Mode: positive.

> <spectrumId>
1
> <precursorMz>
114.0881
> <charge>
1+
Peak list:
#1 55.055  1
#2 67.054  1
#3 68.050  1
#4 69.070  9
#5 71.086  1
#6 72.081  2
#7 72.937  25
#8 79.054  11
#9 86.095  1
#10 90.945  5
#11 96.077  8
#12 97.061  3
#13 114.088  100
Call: Neutral losses: NH3 to 97.061, H2O to 96.077. tR 7.3 min.

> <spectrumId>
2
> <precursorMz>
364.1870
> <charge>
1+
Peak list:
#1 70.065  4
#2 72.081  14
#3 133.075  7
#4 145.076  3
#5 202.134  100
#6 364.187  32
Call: Formula candidates: C18H26N3O5+ (84% of fragment height). The first would be C18H25N3O5 as [M+H]+. If C18H26N3O5+: peaks explained: 202.134 C12H16N3+, 133.075 C8H9N2+, 72.081 C4H10N+, 70.065 C4H8N+. Neutral losses: C6H10O5 to 202.134. tR 7.3 min.

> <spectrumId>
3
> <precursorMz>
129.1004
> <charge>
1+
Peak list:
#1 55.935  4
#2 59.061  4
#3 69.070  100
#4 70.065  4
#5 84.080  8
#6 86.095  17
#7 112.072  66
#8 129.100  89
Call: Neutral losses: HNCO to 86.095. tR 7.3 min.

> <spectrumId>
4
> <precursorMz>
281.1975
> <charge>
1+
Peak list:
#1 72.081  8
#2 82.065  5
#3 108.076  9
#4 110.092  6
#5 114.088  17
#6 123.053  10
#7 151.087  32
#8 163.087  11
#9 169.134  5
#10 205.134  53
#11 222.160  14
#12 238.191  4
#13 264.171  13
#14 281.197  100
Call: Likely formula C14H24N4O2 ([M+H]+, ion C14H25N4O2+). Confidence 0.74. tR 7.3 min.
Assigned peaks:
72.081 C4H10N+
82.065 C5H8N+ loss of C9H17N3O2
151.087 C8H11N2O+ loss of C6H14N2O
163.087 C9H11N2O+ loss of C5H14N2O
169.134 C9H17N2O+ loss of C5H8N2O
205.134 C12H17N2O+ loss of C2H8N2O
222.160 C12H20N3O+ loss of C2H5NO
238.191 C13H24N3O+ loss of HNCO
264.171 C14H22N3O2+ loss of NH3
281.197 C14H25N4O2+ precursor

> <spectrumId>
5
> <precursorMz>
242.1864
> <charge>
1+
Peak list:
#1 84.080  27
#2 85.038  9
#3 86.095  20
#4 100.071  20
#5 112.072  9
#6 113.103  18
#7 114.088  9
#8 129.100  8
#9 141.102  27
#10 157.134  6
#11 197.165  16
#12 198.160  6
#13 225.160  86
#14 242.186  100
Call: Likely formula C12H23N3O2 ([M+H]+, ion C12H24N3O2+). Confidence 0.72. tR 7.3 min.
Possible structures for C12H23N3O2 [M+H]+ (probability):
3-(4-aminobutyl)-6-(2-methylpropyl)piperazine-2,5-dione, CC(C)CC1NC(=O)C(CCCCN)NC1=O: 0.23
3-(4-aminobutyl)-6-[(2S)-butan-2-yl]piperazine-2,5-dione, CCC(C)C1NC(=O)C(CCCCN)NC1=O (in silico): 0.10
none of these: 0.67
Assigned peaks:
84.080 C5H10N+ loss of C7H14N2O2
85.038 C3H5N2O+ loss of C9H19NO
86.095 C5H12N+ loss of C7H12N2O2
141.102 C7H13N2O+ loss of C5H11NO
157.134 C8H17N2O+ loss of C4H7NO
197.165 C11H21N2O+ loss of CH3NO
198.160 C10H20N3O+ loss of C2H4O
225.160 C12H21N2O2+ loss of NH3
242.186 C12H24N3O2+ precursor

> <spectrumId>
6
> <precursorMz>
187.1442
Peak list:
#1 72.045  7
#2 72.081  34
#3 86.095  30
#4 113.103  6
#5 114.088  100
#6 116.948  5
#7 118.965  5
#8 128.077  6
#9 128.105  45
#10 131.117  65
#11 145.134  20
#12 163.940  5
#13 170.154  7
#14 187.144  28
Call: Ion formula C9H19N2O2+; adduct and structure open. This scan alone may not settle the call. Confidence 0.98. tR 7.3 min.
Assigned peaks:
72.045 C3H6NO+ loss of C6H13NO
72.081 C4H10N+ loss of C5H9NO2
86.095 C5H12N+ loss of C4H7NO2
131.117 C6H15N2O+ loss of C3H4O
145.134 C7H17N2O+ loss of C2H2O
187.144 C9H19N2O2+ precursor

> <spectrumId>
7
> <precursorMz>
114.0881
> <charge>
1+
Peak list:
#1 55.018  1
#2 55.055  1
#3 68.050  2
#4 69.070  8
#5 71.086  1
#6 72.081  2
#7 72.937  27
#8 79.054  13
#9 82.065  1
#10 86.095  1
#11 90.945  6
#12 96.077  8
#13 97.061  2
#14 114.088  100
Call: Neutral losses: H2O to 96.077. tR 7.3 min.

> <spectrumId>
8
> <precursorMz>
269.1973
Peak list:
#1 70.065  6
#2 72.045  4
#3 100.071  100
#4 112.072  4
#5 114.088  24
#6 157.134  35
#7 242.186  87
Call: Neutral losses: HCN to 242.186. Low-mass fragments fit 70.065 C4H8N+. tR 7.3 min.

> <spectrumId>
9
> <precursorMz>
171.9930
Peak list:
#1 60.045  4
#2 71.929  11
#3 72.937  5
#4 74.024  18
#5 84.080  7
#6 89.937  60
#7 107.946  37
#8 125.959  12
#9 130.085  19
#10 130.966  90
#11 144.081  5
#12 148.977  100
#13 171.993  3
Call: Reads as inorganic or metal-containing ion. Confidence 0.80. tR 7.4 min.

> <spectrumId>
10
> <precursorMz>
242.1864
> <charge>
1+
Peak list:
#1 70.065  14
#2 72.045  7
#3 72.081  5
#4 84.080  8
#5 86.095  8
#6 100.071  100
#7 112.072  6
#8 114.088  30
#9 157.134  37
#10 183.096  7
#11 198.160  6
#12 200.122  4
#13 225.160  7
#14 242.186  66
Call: Likely formula C12H23N3O2 ([M+H]+, ion C12H24N3O2+). Some main peaks are unassigned, so the spectrum may be mixed. tR 7.4 min.

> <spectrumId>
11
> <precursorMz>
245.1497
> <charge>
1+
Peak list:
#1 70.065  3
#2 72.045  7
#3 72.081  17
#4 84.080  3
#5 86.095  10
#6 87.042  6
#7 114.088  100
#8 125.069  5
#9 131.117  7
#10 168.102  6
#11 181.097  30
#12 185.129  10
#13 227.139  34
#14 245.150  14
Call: Likely formula C11H20N2O4 ([M+H]+, ion C11H21N2O4+). tR 7.4 min.

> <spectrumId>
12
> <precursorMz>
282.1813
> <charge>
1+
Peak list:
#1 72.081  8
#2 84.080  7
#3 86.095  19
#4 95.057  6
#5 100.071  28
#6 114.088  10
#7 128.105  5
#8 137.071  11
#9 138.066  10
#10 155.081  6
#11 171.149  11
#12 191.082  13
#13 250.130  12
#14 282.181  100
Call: Low-mass fragments fit 155.081 C7H11N2O2+, 72.081 C4H10N+. tR 7.4 min.

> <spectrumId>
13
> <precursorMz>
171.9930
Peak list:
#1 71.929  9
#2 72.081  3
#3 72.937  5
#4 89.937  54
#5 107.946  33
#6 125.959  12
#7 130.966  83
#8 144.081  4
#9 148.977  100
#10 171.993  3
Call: Reads as inorganic or metal-containing ion. Confidence 0.80. tR 7.4 min.

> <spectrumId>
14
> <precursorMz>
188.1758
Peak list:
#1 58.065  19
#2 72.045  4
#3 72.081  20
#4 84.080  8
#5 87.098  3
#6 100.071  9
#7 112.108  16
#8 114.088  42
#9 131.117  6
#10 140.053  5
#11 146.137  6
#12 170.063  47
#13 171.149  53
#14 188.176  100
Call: Ion formula C9H22N3O+; adduct and structure open. This scan alone may not settle the call. tR 7.5 min.

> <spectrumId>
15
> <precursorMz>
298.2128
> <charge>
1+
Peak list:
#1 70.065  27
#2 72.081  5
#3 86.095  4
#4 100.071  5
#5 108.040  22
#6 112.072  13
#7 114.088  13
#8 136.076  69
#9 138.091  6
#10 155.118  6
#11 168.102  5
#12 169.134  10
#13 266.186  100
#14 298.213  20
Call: Neutral losses: CH4O to 266.186. Low-mass fragments fit 70.065 C4H8N+. Often a marker: 70.065 (proline immonium); isomers are possible. tR 7.5 min.

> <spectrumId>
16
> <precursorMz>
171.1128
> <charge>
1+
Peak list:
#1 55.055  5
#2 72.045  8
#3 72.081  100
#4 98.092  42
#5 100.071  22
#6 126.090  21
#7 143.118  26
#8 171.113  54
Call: Likely formula C8H14N2O2 ([M+H]+, ion C8H15N2O2+). Class: Carboxylic acids and derivatives. Confidence 0.90. tR 7.5 min.
Possible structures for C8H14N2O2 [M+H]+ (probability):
2-methyl-5-propan-2-yl-2,5-dihydropyrazine-3,6-diol, CC1N=C(O)C(C(C)C)N=C1O: 0.42
3-methyl-6-propylpiperazine-2,5-dione, CCCC1NC(=O)C(C)NC1=O: 0.07
2-(2-hydroxyethyl)-4-propyl-1,4-dihydroimidazol-5-one, CCCC1N=C(CCO)NC1=O: 0.03
none of these: 0.48
Assigned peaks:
55.055 C4H7+ loss of C4H8N2O2
72.045 C3H6NO+ loss of C5H9NO
72.081 C4H10N+ loss of C4H5NO2
143.118 C7H15N2O+ loss of CO
171.113 C8H15N2O2+ precursor

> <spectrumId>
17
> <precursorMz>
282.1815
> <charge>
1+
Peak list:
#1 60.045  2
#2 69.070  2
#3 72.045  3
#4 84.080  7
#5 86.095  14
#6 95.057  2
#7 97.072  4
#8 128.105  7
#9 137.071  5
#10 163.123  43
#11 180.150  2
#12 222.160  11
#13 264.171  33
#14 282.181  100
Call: Best ion formula, uncertain: C14H24N3O3+. Confidence 0.65. tR 7.5 min.
Assigned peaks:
60.045 C2H6NO+
69.070 C5H9+
72.045 C3H6NO+
84.080 C5H10N+ loss of C9H14N2O3
86.095 C5H12N+ loss of C9H12N2O3
137.071 C7H9N2O+ loss of C7H15NO2
163.123 C10H15N2+ loss of C4H9NO3
180.150 C10H18N3+ loss of C4H6O3
222.160 C12H20N3O+ loss of C2H4O2
264.171 C14H22N3O2+ loss of H2O
282.181 C14H24N3O3+ precursor

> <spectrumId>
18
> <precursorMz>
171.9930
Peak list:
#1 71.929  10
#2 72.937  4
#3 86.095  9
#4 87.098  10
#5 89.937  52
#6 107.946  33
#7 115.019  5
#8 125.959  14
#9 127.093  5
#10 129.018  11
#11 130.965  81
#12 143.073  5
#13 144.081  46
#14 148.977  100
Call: Reads as inorganic or metal-containing ion. Confidence 0.80. tR 7.5 min.

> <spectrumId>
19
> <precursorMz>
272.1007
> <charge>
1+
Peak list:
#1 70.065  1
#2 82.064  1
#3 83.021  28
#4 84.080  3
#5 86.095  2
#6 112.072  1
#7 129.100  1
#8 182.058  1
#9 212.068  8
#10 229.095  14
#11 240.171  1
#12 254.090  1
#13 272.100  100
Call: Likely formula C12H15N3O3 ([M+Na]+, ion C12H15N3NaO3+). Confidence 0.84. tR 7.5 min.
Assigned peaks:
70.065 C4H8N+
84.080 C5H10N+ loss of C7H5N2NaO3
86.095 C5H12N+ loss of C7H3N2NaO3
182.058 C10H9NNaO+ loss of C2H6N2O2
212.068 C11H11NNaO2+ loss of CH4N2O
229.095 C11H14N2NaO2+ loss of HNCO
254.090 C12H13N3NaO2+ loss of H2O
272.100 C12H15N3NaO3+ precursor

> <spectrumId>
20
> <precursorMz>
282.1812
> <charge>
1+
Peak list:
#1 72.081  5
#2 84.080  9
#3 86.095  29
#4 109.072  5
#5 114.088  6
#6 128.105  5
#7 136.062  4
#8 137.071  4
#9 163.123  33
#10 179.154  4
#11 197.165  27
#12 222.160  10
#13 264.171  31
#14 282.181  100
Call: Neutral losses: H2O to 264.171, C2H4O2 to 222.160. Low-mass fragments fit 72.081 C4H10N+. tR 7.6 min.

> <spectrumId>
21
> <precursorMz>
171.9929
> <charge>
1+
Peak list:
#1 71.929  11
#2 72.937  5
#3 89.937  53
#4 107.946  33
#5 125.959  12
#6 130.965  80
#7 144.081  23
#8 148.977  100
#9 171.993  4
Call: Reads as inorganic or metal-containing ion. Confidence 0.80. tR 7.6 min.

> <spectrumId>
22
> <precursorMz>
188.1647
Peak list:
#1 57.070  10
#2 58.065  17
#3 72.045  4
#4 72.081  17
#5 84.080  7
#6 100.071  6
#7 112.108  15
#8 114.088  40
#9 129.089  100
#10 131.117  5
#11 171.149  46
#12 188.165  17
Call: Likely formula C10H22NO2 ([M]+, ion C10H22NO2+). Some main peaks are unassigned, so the spectrum may be mixed. tR 7.6 min.

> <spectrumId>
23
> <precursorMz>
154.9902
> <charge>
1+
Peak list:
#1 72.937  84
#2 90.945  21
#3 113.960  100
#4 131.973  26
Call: Reads as inorganic or metal-containing ion. Confidence 0.80. tR 7.6 min.

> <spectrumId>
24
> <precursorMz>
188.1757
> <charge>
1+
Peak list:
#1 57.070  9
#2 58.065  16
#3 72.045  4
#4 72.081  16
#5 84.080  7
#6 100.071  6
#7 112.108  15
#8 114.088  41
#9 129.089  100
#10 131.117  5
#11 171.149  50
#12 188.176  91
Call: [M+H]+ of C9H21N3O; best candidate, uncertain: N8-Acetylspermidine, CC(=O)NCCCCNCCCN. tR 7.6 min.

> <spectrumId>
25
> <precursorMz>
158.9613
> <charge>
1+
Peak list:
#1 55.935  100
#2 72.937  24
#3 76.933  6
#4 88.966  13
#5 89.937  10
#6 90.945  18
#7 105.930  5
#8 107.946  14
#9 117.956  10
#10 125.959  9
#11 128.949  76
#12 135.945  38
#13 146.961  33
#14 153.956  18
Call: Reads as inorganic or metal-containing ion. Confidence 0.80. tR 7.6 min.

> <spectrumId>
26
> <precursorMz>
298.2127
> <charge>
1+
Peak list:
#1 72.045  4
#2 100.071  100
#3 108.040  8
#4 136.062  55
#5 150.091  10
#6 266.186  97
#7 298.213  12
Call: Best ion formula, uncertain: C15H28N3O3+. Another ion of the same compound would help confirm this. tR 7.7 min.

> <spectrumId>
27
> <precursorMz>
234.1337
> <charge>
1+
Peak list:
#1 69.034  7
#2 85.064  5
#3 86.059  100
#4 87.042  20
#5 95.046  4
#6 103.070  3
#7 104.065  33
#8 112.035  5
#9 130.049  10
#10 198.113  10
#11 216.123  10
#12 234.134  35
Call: [M+H]+ of C10H19NO5; a weak lead is Hopantenic acid, CC(C)(CO)C(O)C(=O)NCCCC(=O)O or something close to it. This scan alone may not settle the call. Confidence 0.60. tR 7.7 min.
Possible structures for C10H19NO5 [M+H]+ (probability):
Hopantenic acid, CC(C)(CO)C(O)C(=O)NCCCC(=O)O: 0.32
CC(CNC(=O)C(O)C(C)(C)CO)C(=O)O: 0.26
CC(CC(=O)O)NC(=O)C(O)C(C)(C)CO: 0.03
none of these: 0.39
Assigned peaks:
69.034 C4H5O+ loss of C6H15NO4
85.064 C5H9O+ loss of C5H11NO4
86.059 C4H8NO+ loss of C6H12O4
130.049 C5H8NO3+ loss of C5H12O2
198.113 C10H16NO3+ loss of 2 H2O
216.123 C10H18NO4+ loss of H2O
234.134 C10H20NO5+ precursor

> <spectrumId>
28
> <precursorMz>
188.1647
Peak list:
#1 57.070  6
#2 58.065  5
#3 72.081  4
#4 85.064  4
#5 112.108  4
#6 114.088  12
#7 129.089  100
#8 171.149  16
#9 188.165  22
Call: Likely formula C10H22NO2 ([M]+, ion C10H22NO2+). Some main peaks are unassigned, so the spectrum may be mixed. tR 7.7 min.

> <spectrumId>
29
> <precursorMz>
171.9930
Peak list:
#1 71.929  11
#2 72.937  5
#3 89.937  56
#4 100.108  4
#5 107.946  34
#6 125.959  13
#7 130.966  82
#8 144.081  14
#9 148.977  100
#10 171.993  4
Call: Reads as inorganic or metal-containing ion. Confidence 0.80. tR 7.7 min.

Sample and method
Sample origin: Caenorhabditis elegans
MS platform: Q Exactive HF
Study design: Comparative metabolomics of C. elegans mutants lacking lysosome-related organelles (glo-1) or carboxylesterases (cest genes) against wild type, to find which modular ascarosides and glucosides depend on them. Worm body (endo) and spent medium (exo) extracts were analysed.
Genotype: cest-33 mutant
Method: positive ion mode
Material: spent medium (exo-metabolome)
Data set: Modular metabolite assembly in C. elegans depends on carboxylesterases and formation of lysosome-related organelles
Tags: metabolomics, C. elegans, carboxylesterase, biosynthesis, Lysosome related organelles, Gut granules
Repository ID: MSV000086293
